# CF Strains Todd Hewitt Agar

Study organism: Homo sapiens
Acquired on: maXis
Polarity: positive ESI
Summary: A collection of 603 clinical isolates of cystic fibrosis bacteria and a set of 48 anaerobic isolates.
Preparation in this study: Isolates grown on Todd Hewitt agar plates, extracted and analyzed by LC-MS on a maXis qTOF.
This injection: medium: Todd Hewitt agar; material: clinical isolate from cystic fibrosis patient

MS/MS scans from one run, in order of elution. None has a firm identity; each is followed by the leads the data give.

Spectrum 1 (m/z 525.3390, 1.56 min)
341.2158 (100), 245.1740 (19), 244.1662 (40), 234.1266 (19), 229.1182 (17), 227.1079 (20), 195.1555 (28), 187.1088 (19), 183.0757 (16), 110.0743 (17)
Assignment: Unassigned.

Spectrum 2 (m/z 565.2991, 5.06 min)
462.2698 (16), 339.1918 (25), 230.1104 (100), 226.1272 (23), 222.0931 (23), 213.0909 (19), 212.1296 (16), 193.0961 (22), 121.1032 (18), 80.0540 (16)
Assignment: No confident match or formula.

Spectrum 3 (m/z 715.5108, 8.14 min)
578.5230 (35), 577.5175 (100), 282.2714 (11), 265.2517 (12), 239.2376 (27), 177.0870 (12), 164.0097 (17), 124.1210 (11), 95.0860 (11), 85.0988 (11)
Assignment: Fragments with one fitting formula: 95.0860 C7H11+.

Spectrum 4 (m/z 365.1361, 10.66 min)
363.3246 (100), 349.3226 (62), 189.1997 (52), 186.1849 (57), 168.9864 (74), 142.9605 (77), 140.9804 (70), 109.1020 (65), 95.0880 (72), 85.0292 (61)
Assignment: Ion formula probably C20H22NaO5+. Some main peaks are unassigned, so the spectrum may be mixed.
